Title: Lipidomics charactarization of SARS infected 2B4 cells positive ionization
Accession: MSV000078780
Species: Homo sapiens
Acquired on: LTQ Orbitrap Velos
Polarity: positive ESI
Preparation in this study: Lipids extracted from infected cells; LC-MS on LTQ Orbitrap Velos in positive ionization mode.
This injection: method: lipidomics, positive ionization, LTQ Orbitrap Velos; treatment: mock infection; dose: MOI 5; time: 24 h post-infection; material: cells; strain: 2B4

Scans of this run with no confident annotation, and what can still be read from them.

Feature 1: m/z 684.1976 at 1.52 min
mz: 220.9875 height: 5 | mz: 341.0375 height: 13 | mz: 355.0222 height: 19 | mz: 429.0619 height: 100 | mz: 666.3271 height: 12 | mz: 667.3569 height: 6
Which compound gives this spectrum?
Likely siloxane background ion. A better scan would help confirm this.

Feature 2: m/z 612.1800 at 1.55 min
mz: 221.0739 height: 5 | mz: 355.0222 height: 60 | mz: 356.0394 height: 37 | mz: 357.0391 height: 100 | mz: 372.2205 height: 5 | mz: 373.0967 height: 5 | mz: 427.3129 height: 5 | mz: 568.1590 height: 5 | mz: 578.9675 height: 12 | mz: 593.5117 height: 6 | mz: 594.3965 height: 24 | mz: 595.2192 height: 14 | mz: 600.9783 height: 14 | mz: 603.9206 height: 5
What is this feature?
Likely siloxane background ion. A better scan would help confirm this.

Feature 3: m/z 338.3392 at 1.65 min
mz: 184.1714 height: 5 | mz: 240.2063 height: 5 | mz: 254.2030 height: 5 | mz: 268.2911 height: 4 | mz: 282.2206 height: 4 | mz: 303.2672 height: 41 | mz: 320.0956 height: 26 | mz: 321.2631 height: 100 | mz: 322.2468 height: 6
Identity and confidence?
Composition C22H44NO+; not identified further. A better scan would help confirm this. Much of the strong signal is not assigned to this ion.

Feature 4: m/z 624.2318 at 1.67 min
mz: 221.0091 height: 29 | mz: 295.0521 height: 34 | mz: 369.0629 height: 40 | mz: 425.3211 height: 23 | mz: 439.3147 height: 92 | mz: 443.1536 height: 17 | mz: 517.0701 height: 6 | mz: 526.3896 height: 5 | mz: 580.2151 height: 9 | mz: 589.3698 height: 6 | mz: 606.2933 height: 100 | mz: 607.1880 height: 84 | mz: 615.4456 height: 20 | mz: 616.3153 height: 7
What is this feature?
Likely siloxane background ion. A better scan would help confirm this.

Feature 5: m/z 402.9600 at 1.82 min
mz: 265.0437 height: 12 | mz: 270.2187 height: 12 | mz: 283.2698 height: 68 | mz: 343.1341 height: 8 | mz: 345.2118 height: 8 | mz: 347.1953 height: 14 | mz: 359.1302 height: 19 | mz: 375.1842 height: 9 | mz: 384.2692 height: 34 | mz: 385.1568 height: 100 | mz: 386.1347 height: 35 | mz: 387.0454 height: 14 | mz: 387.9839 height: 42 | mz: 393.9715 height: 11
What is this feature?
Likely inorganic or metal-containing ion. A better scan would help confirm this.

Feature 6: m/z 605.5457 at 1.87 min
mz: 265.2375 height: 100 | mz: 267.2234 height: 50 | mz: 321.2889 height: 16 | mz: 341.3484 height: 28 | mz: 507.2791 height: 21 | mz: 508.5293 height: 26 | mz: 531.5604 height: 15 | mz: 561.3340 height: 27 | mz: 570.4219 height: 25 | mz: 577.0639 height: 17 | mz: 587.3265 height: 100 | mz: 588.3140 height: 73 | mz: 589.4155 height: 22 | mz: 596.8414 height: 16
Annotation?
Composition C39H73O4+; not identified further. A better scan would help confirm this.

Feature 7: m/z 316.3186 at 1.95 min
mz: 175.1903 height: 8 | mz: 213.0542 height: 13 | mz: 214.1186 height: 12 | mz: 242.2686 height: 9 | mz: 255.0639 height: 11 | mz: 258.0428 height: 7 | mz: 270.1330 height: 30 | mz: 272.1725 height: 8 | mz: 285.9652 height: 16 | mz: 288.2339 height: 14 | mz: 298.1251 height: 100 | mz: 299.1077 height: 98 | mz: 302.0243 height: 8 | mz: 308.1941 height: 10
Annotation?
Tentative composition C19H42NO2+. Much of the strong signal is not assigned to this ion.

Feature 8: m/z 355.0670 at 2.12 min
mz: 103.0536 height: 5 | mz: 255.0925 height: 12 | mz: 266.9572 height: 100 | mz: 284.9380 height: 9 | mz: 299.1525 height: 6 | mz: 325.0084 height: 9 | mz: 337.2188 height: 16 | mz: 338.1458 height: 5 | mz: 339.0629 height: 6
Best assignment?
Likely siloxane background ion. A better scan would help confirm this.

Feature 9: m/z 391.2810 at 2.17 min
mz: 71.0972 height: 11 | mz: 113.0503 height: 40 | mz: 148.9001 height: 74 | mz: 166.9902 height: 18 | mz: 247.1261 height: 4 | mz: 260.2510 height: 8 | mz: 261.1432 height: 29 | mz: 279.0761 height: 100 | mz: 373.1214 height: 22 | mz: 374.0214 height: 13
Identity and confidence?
Tentative composition C24H39O4+. A better scan would help confirm this. Much of the strong signal is not assigned to this ion.

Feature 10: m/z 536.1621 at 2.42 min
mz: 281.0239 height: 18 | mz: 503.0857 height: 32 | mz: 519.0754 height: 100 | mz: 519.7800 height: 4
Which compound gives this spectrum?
Likely siloxane background ion. A better scan would help confirm this.

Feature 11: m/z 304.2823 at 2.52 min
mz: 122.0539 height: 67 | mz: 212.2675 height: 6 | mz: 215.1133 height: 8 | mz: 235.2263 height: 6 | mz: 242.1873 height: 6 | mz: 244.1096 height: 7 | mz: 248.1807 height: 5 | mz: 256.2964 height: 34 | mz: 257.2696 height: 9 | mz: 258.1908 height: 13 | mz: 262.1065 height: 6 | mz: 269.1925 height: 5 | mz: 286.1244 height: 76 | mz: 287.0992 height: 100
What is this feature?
Composition C17H38NO3+; not identified further. A better scan would help confirm this. Much of the strong signal is not assigned to this ion.

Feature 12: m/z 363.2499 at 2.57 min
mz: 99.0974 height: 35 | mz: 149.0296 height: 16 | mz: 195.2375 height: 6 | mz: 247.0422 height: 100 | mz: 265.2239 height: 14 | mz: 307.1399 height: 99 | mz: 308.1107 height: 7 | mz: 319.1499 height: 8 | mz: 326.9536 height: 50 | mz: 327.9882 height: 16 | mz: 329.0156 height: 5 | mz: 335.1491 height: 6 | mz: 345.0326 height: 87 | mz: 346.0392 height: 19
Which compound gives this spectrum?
Tentative composition C22H35O4+. Much of the strong signal is not assigned to this ion.

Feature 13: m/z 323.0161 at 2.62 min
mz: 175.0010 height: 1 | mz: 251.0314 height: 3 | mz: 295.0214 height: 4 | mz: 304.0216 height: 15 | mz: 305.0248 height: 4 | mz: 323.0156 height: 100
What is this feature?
Tentative composition C9H13N2O7P2+. A better scan would help confirm this.

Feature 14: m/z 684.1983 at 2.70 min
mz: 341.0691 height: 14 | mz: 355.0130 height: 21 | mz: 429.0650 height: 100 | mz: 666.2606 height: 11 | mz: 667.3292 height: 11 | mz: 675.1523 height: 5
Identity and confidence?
Likely siloxane background ion. A better scan would help confirm this.

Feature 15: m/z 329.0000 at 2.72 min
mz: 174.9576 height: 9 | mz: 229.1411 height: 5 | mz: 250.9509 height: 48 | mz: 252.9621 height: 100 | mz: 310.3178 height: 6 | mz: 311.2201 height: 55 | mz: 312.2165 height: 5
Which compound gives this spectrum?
Likely inorganic or metal-containing ion. A better scan would help confirm this.

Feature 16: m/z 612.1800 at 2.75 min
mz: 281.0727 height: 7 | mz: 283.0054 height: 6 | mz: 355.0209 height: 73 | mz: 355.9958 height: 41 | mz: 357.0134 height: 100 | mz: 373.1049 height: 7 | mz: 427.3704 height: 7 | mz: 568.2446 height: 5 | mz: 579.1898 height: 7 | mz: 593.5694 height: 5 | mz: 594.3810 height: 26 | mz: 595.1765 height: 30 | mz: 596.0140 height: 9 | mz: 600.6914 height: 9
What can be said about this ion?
Likely siloxane background ion. A better scan would help confirm this.

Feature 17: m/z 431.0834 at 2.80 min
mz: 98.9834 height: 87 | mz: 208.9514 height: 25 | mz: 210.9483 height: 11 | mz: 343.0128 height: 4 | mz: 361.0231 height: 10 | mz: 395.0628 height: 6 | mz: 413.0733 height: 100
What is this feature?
Likely inorganic or metal-containing ion. A better scan would help confirm this.

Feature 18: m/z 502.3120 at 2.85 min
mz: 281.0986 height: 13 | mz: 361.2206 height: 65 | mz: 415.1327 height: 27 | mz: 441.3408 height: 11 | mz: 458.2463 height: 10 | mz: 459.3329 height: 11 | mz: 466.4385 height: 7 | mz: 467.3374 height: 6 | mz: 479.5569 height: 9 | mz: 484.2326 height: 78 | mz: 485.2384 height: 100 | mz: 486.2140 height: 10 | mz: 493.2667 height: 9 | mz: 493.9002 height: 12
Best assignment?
Tentative composition C29H44NO6+. A better scan would help confirm this. Much of the strong signal is not assigned to this ion.

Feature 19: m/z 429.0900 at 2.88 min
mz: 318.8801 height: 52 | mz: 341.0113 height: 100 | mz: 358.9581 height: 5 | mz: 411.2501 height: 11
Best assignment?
Likely inorganic or metal-containing ion. A better scan would help confirm this.

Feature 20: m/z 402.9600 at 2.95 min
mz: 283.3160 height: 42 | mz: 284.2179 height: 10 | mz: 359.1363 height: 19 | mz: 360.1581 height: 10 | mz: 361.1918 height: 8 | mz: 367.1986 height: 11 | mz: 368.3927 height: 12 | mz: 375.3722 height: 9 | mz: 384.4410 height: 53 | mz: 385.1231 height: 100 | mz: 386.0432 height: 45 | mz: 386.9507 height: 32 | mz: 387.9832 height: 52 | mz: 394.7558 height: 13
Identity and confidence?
Likely inorganic or metal-containing ion. A better scan would help confirm this.

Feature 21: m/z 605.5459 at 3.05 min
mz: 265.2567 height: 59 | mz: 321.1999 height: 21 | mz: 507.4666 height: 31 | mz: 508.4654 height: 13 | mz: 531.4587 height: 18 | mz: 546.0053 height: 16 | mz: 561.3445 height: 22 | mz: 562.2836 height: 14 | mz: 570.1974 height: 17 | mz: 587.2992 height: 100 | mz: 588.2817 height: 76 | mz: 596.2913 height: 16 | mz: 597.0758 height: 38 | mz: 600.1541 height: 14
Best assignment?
Composition C39H73O4+; not identified further. A better scan would help confirm this. Much of the strong signal is not assigned to this ion.

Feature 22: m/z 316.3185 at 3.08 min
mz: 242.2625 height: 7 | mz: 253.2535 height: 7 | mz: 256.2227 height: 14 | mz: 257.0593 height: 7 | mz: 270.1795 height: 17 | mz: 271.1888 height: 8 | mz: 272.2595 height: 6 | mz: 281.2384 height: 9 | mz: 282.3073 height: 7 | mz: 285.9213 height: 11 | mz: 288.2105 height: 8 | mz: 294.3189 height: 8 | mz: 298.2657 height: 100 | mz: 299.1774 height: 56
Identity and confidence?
Tentative composition C19H42NO2+. Much of the strong signal is not assigned to this ion.

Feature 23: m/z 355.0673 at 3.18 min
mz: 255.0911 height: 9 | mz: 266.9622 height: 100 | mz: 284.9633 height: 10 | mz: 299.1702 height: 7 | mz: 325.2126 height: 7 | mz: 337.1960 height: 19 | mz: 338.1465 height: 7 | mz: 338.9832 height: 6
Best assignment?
Likely siloxane background ion. A better scan would help confirm this.

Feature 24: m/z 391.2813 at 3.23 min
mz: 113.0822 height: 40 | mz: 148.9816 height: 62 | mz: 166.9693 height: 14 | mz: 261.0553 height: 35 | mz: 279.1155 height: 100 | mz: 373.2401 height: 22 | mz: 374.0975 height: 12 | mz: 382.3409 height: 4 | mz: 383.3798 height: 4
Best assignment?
Tentative composition C24H39O4+. A better scan would help confirm this. Much of the strong signal is not assigned to this ion.

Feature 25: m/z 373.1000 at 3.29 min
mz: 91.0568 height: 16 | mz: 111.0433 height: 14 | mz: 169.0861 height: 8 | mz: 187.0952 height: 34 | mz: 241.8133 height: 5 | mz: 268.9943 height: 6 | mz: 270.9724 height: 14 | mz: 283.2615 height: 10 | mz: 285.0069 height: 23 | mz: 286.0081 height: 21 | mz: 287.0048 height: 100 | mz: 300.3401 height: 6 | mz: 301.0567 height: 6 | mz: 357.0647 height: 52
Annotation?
Fragments with one fitting formula: 111.0433 C6H7O2+.

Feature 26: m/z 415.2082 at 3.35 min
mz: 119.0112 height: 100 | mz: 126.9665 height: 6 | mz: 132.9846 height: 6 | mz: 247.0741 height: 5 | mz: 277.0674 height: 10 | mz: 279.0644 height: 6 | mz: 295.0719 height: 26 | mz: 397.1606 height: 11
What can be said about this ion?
Tentative composition C24H31O6+. A better scan would help confirm this.
Assigned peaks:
- 277.0674 C14H13O6+ (C10H18 lost)

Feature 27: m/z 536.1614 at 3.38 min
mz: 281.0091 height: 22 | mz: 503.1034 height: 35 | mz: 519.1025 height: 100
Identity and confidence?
Likely siloxane background ion. A better scan would help confirm this.

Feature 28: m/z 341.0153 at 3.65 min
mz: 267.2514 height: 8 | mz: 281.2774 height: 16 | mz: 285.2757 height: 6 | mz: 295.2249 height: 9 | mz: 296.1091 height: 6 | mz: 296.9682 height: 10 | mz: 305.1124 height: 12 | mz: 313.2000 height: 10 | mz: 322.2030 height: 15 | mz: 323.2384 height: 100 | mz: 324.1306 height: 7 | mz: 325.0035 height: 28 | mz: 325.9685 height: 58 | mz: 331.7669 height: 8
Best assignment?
Likely inorganic or metal-containing ion. A better scan would help confirm this.

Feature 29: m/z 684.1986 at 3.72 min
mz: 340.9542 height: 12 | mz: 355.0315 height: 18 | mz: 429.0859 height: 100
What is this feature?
Likely siloxane background ion. A better scan would help confirm this.
